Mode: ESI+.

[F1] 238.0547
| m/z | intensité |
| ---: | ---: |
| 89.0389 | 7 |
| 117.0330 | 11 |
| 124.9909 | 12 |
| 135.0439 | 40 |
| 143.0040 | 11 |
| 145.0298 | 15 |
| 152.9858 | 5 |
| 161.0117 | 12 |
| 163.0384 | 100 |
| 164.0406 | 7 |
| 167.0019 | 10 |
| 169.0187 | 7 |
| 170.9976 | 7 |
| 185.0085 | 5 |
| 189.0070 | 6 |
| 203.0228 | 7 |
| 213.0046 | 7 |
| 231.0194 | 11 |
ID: Likely calcium adduct ion: CaC7H18O4S+. Eluted at 139 s.

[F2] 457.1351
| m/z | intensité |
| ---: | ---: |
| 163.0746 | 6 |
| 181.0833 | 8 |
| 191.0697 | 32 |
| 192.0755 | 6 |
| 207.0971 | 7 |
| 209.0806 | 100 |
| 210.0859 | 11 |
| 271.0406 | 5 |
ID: Best ion formula, uncertain: C20H25O12+. Eluted at 240 s.
Annotated peaks: 163.0746 C10H11O2+; 191.0697 C11H11O3+; 209.0806 C11H13O4+

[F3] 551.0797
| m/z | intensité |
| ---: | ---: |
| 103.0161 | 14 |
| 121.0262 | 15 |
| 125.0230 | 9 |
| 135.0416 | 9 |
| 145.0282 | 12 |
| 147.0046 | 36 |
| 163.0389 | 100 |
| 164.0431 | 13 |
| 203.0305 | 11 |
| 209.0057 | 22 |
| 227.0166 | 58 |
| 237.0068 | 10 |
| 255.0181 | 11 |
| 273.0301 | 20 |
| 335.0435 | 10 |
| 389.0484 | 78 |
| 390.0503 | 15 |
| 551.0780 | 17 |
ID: [M+Na]+ of C25H20O13; a weak lead is O=C(C=Cc1ccc(O)c(O)c1)OC1C=C(C(=O)O)OC(C(=O)O)C1OC(=O)C=Cc1ccc(O)c(O)c1 or something close to it. Eluted at 243 s.
Candidates for C25H20O13 [M+Na]+, with the chance of each: 27% O=C(C=Cc1ccc(O)c(O)c1)OC1C=C(C(=O)O)OC(C(=O)O)C1OC(=O)C=Cc1ccc(O)c(O)c1; 9% O=C(O)C=C(OC(=O)C=Cc1ccc(O)c(O)c1)C(C=C(O)C(=O)O)OC(=O)C=Cc1ccc(O)c(O)c1 (in silico); 64% none of these
Annotated peaks: 103.0161 C5H4NaO+; 121.0262 C5H6NaO2+; 125.0230 C6H5O3+; 135.0416 C6H8NaO2+; 145.0282 C9H5O2+; 147.0046 C6H4NaO3+; 163.0389 C9H7O3+; 203.0305 C9H8NaO4+; 209.0057 C7H6NaO6+; 237.0068 C3H9O12+; 551.0780 precursor

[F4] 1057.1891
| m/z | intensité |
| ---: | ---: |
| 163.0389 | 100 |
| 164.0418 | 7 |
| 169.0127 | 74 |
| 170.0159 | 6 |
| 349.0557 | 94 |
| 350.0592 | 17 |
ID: [2M+H]+ of C25H20O13; a weak lead is O=C(C=Cc1ccc(O)c(O)c1)OC1C=C(C(=O)O)OC(C(=O)O)C1OC(=O)C=Cc1ccc(O)c(O)c1 or something close to it. This ion alone may not settle the call. Eluted at 245 s.
Annotated peaks: 163.0389 C9H7O3+; 169.0127 C7H5O5+; 349.0557 C16H13O9+

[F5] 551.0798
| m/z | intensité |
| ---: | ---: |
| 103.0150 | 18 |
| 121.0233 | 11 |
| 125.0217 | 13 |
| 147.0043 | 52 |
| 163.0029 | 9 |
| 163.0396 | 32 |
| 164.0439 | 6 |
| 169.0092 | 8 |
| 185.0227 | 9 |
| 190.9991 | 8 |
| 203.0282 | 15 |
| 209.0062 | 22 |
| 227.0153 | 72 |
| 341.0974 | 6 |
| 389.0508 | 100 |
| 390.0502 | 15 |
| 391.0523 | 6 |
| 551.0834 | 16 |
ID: [M+Na]+ of C25H20O13; a weak lead is O=C(C=Cc1ccc(O)c(O)c1)OC1C=C(C(=O)O)OC(C(=O)O)C1OC(=O)C=Cc1ccc(O)c(O)c1 or something close to it. Eluted at 275 s.
Candidates for C25H20O13 [M+Na]+, with the chance of each: 27% O=C(C=Cc1ccc(O)c(O)c1)OC1C=C(C(=O)O)OC(C(=O)O)C1OC(=O)C=Cc1ccc(O)c(O)c1; 9% O=C(O)C=C(OC(=O)C=Cc1ccc(O)c(O)c1)C(C=C(O)C(=O)O)OC(=O)C=Cc1ccc(O)c(O)c1 (in silico); 64% none of these
Annotated peaks: 103.0150 C5H4NaO+; 147.0043 C6H4NaO3+; 163.0396 C9H7O3+; 169.0092 C5H6NaO5+; 227.0153 C7H8NaO7+; 389.0508 C18H13O10+; 551.0834 precursor

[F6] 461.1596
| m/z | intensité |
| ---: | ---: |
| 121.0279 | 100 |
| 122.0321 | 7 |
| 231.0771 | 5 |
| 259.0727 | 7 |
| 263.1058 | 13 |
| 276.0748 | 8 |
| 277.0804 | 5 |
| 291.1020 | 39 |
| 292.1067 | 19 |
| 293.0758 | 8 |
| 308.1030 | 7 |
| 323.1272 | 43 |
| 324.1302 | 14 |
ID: Likely formula C27H24O7 ([M+H]+, ion C27H25O7+). Eluted at 280 s.
Annotated peaks: 121.0279 C7H5O2+; 259.0727 C18H11O2+; 263.1058 C18H15O2+; 291.1020 C19H15O3+; 323.1272 C20H19O4+

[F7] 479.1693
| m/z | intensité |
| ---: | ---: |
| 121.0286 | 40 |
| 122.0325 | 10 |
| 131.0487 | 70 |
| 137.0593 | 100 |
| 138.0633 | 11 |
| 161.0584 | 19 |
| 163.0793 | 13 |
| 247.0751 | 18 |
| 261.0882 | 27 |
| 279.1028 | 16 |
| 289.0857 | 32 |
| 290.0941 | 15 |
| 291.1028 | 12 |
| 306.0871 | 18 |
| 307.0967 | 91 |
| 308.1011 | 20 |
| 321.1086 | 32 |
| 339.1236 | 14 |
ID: Best ion formula, uncertain: C27H27O8+. This ion alone may not settle the call. Eluted at 343 s.
Annotated peaks: 121.0286 C7H5O2+; 131.0487 C9H7O+; 137.0593 C8H9O2+; 161.0584 C10H9O2+; 247.0751 C17H11O2+; 289.0857 C19H13O3+; 290.0941 C19H14O3+•; 306.0871 C19H14O4+•; 307.0967 C19H15O4+; 339.1236 C20H19O5+

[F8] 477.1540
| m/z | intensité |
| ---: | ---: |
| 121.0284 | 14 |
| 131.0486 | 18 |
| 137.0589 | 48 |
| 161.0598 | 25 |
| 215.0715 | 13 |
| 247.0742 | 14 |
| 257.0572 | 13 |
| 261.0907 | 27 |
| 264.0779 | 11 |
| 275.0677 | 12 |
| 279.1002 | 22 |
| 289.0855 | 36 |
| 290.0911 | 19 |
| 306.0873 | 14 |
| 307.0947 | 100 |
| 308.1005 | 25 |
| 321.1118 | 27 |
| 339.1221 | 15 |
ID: Tentatively COc1cc(C2Oc3c(OC)cc(C=CC=O)cc3C2COC(=O)c2ccc(O)cc2)ccc1O (C27H24O8, [M+H]+). Class: 2-arylbenzofuran flavonoids. Eluted at 345 s.
Candidates for C27H24O8 [M+H]+, with the chance of each: 63% COc1cc(C2Oc3c(OC)cc(C=CC=O)cc3C2COC(=O)c2ccc(O)cc2)ccc1O; 37% none of these
Annotated peaks: 121.0284 C7H5O2+; 131.0486 C9H7O+; 137.0589 C8H9O2+; 161.0598 C10H9O2+; 247.0742 C17H11O2+; 261.0907 C18H13O2+; 264.0779 C17H12O3+•; 275.0677 C18H11O3+; 279.1002 C18H15O3+; 289.0855 C19H13O3+; 290.0911 C19H14O3+•; 306.0873 C19H14O4+•; 307.0947 C19H15O4+; 321.1118 C20H17O4+; 339.1221 C20H19O5+

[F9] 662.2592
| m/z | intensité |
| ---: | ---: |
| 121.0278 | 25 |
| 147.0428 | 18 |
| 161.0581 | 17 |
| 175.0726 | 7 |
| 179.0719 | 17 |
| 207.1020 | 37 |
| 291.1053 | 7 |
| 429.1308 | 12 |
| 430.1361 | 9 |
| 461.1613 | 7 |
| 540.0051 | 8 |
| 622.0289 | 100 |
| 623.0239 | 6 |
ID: Likely formula C36H36O11 ([M+NH4]+, ion C36H40NO11+). This ion alone may not settle the call. Eluted at 394 s.
Annotated peaks: 121.0278 C7H5O2+; 147.0428 C9H7O2+; 161.0581 C10H9O2+; 179.0719 C13H9N+•; 207.1020 C12H15O3+; 291.1053 C12H19O8+; 429.1308 C26H21O6+; 430.1361 C18H24NO11+

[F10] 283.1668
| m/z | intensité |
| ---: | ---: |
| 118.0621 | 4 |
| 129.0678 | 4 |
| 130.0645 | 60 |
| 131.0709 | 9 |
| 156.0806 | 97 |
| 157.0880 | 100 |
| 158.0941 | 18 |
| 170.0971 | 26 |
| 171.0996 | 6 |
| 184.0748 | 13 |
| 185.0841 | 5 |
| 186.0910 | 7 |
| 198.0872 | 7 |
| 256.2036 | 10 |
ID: No confident formula. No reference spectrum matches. Eluted at 421 s.

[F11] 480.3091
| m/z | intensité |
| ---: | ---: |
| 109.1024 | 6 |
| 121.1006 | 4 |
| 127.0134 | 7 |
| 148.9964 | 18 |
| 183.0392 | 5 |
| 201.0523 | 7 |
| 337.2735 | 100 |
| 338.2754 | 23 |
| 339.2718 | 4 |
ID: Likely formula C23H43O7P ([M+NH4]+, ion C23H47NO7P+). This scan alone may not settle the call. Eluted at 448 s.
Candidates for C23H43O7P [M+NH4]+, with the chance of each: 44% CCCCCC=CCC=CCCCCCCCC(=O)OCC(O)COP(=O)(O)OCC; 3% CCCCCC=CCC=CCCCCCCCC(=O)OC(CO)COP(=O)(O)OCC (in silico); 53% none of these
Annotated peaks: 121.1006 C9H13+; 201.0523 C5H14O6P+; 337.2735 C21H37O3+

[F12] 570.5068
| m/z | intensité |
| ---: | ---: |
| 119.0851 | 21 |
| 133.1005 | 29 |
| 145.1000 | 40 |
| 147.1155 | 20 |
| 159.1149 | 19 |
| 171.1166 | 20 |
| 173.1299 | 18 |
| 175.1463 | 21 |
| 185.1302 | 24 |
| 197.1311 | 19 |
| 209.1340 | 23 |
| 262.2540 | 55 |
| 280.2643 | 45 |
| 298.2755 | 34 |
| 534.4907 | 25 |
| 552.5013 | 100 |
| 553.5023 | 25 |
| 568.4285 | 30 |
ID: Best ion formula, uncertain: C34H68NO5+. This scan alone may not settle the call. Eluted at 578 s.

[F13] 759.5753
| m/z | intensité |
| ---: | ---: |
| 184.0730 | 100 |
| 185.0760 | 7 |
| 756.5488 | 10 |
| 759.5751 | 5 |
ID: Likely the lipid PC 34:2 (C42H80NO8P, [M+H]+). What was isolated is the M+1 isotope of that ion. Eluted at 583 s.

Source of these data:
Source given for the study: food metagenome
Mass spectrometer: maXis
Food category: food_source_plant
Extract: ethanol-water (19:1)
Material: Carrots_raw
Method: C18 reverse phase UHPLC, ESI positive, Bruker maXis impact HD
Setting: solid material, frozen
Data set: GFOP - Food - Beverage - Data set 1
Accession: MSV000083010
